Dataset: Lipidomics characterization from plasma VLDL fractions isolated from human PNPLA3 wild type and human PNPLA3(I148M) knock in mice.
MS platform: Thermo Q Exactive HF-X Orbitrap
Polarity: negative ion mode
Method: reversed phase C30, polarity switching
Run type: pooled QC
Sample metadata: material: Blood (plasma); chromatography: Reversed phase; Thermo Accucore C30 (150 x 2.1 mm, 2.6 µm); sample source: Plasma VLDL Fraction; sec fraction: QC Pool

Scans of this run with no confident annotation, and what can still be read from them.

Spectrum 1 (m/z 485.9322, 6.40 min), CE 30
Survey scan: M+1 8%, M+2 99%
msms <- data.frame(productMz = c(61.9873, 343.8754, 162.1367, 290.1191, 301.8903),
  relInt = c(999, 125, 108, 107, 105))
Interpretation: Reads as inorganic or metal-containing ion. (p = 0.65)

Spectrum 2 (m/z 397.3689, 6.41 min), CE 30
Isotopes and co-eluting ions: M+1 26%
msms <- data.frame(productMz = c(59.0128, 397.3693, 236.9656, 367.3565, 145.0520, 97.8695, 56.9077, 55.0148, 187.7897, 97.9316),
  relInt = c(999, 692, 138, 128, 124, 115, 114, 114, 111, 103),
  ann = c("C2H3O2-", "C25H49O3- precursor", NA, "C24H47O2- (loss of CH2O)", NA, NA, NA, NA, NA, NA))
Interpretation: Best ion formula, uncertain: C25H49O3-. (p = 0.66)

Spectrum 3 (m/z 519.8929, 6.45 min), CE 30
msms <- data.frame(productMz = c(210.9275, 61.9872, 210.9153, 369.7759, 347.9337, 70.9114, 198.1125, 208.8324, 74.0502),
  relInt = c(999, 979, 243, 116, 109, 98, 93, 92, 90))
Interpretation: Reads as inorganic or metal-containing ion. (p = 0.65)

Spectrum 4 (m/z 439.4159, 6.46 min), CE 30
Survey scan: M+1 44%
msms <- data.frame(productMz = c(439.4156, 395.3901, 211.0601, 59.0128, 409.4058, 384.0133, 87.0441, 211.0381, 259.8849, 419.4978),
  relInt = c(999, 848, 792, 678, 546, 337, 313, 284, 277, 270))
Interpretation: Best ion formula, uncertain: C28H55O3-.

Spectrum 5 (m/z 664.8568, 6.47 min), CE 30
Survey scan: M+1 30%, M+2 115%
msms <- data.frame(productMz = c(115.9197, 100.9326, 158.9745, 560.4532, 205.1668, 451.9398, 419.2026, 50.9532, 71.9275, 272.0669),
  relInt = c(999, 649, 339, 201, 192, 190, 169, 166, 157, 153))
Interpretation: Reads as inorganic or metal-containing ion. A better scan would help confirm this. (p = 0.78)

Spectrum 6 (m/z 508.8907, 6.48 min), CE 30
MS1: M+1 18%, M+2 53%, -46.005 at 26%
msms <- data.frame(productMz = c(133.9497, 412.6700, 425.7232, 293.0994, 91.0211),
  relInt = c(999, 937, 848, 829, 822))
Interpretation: Reads as inorganic or metal-containing ion. (p = 0.65)

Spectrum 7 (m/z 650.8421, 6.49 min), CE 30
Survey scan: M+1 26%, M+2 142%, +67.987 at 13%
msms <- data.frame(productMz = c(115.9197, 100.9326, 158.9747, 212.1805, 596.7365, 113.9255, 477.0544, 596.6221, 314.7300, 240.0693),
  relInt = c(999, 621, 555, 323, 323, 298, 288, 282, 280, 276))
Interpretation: Reads as inorganic or metal-containing ion. (p = 0.65)

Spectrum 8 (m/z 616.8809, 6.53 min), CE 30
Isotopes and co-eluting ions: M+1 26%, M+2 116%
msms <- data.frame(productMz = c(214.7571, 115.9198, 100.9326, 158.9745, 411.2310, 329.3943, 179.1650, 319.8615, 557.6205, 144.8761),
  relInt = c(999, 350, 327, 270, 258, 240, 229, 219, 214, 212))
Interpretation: Reads as inorganic or metal-containing ion. (p = 0.65)

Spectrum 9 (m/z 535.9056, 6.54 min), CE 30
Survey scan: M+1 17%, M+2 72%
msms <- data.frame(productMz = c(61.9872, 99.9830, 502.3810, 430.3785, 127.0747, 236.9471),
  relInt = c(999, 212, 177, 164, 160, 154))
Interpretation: Reads as inorganic or metal-containing ion. (p = 0.65)

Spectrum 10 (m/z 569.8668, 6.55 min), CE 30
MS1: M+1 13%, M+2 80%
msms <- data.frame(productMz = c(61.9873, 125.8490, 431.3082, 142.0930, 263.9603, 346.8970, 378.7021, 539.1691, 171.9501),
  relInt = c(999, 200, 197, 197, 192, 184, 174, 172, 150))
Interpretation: Reads as inorganic or metal-containing ion. (p = 0.65)

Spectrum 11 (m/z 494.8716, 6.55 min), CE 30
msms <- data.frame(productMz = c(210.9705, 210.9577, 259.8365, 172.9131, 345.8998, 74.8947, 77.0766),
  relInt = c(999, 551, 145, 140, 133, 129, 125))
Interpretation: Reads as inorganic or metal-containing ion. (p = 0.65) The spectrum may be mixed.

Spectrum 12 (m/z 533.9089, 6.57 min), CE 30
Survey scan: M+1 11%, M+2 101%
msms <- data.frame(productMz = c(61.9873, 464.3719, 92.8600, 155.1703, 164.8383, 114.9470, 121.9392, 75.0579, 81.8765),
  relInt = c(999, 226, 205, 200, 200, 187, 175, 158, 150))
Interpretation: Reads as inorganic or metal-containing ion. (p = 0.65)

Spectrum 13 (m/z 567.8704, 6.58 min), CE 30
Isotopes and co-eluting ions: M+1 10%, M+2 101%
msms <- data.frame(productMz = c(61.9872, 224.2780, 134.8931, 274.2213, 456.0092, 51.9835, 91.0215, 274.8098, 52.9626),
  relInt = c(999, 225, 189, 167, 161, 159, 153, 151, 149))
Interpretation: Reads as inorganic or metal-containing ion. (p = 0.65)

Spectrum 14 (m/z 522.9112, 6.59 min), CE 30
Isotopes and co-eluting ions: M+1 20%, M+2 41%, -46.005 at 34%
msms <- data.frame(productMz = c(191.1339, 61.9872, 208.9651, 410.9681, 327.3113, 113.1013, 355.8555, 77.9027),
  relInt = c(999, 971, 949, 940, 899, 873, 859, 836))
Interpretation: Reads as inorganic or metal-containing ion. (p = 0.65)

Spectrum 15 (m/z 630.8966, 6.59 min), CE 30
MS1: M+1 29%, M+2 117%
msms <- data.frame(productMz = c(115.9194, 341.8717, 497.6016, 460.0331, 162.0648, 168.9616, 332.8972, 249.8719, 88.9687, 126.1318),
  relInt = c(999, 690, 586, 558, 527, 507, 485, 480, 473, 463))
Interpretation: Reads as inorganic or metal-containing ion. (p = 0.65)

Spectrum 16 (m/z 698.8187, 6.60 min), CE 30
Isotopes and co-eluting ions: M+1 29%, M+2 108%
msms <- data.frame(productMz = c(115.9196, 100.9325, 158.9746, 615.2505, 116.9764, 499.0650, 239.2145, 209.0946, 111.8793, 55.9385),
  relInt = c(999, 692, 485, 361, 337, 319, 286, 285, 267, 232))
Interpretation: Reads as inorganic or metal-containing ion. (p = 0.65)

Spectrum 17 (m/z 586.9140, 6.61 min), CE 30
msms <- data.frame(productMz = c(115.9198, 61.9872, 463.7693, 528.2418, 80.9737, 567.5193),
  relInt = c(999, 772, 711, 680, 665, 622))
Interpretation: Reads as inorganic or metal-containing ion. (p = 0.65) The spectrum may be mixed.

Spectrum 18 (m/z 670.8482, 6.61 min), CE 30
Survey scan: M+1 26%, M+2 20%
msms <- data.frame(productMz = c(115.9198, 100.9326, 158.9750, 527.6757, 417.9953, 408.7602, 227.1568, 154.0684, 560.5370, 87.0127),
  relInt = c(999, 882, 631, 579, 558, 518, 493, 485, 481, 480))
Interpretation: Reads as inorganic or metal-containing ion. (p = 0.65)

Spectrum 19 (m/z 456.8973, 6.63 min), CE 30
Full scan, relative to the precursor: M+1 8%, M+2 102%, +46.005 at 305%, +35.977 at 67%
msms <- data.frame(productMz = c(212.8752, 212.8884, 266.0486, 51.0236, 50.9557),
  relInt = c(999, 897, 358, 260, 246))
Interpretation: Reads as inorganic or metal-containing ion. (p = 0.65)

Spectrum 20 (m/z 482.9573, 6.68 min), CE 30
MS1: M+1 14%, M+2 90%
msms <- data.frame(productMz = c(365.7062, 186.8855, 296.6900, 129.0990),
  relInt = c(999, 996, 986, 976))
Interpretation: Reads as inorganic or metal-containing ion. (p = 0.65)

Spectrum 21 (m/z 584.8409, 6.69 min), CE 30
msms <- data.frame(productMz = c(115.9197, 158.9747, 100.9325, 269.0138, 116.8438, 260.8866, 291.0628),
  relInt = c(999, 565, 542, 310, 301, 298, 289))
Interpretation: Reads as inorganic or metal-containing ion. (p = 0.65) The spectrum may be mixed.

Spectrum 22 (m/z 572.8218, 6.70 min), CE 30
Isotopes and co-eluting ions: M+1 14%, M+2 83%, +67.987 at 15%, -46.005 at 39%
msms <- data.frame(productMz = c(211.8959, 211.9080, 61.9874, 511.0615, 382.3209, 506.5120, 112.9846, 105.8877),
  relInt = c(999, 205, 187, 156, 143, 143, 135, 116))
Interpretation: Reads as inorganic or metal-containing ion. (p = 0.65)

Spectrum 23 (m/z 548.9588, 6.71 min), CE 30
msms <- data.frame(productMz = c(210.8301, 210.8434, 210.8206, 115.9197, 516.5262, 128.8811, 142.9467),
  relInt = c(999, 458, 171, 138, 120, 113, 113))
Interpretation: Reads as inorganic or metal-containing ion. (p = 0.65) The spectrum may be mixed.

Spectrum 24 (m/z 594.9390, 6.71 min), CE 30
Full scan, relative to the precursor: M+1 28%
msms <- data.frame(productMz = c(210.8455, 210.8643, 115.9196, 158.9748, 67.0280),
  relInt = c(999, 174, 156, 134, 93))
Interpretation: Reads as inorganic or metal-containing ion. (p = 0.65)

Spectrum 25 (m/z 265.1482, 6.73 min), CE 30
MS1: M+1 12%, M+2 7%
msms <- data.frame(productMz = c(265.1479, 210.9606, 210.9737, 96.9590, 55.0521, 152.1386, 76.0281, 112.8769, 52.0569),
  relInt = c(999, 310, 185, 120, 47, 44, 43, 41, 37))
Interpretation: Best ion formula, uncertain: C12H25O4S-. A better scan would help confirm this.

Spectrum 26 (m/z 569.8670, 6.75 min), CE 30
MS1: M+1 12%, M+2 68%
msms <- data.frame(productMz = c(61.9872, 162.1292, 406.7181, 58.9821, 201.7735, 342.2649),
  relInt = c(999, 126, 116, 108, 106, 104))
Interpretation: Reads as inorganic or metal-containing ion. (p = 0.65)

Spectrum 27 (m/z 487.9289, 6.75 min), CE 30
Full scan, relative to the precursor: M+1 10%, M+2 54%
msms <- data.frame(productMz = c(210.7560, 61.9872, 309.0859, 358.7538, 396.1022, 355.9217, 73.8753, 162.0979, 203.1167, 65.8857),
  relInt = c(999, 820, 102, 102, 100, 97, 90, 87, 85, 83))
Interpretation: Reads as inorganic or metal-containing ion. (p = 0.65)

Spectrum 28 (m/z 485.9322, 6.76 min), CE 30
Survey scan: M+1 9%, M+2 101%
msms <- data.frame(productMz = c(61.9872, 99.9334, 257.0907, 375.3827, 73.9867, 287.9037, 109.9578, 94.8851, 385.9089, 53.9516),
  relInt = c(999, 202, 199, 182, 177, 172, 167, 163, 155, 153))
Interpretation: Reads as inorganic or metal-containing ion. (p = 0.65)

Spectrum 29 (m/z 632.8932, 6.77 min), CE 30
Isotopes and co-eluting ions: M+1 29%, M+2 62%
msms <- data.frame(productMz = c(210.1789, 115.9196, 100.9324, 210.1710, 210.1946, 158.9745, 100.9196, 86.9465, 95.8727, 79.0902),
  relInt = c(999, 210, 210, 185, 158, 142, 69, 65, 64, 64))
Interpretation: Reads as inorganic or metal-containing ion. (p = 0.80)

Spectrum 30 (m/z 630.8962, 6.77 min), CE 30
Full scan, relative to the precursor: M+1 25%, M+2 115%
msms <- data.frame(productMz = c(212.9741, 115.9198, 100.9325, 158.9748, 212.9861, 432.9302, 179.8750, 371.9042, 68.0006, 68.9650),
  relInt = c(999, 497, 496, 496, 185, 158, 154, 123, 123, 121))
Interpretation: Reads as inorganic or metal-containing ion. (p = 0.65)

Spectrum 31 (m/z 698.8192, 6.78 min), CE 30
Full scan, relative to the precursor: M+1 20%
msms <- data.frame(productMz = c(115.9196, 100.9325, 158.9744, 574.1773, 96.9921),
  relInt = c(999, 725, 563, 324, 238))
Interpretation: Reads as inorganic or metal-containing ion. (p = 0.65)

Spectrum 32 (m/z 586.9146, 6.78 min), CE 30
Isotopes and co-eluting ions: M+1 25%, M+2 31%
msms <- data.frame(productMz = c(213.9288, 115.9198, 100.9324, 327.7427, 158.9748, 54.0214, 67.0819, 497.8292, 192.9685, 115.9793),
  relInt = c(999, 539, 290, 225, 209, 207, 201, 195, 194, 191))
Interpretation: Reads as inorganic or metal-containing ion. (p = 0.65)

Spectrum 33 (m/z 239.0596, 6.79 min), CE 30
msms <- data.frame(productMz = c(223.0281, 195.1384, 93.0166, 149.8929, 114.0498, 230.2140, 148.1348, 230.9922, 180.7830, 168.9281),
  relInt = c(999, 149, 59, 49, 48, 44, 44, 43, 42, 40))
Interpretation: Formula candidates: C8H15O6S- (score 0.20, explains 30%).

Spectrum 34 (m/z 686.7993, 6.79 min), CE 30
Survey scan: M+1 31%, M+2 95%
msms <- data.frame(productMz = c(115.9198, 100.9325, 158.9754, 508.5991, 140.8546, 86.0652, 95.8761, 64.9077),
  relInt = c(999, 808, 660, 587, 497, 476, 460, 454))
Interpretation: Reads as inorganic or metal-containing ion. (p = 0.65)
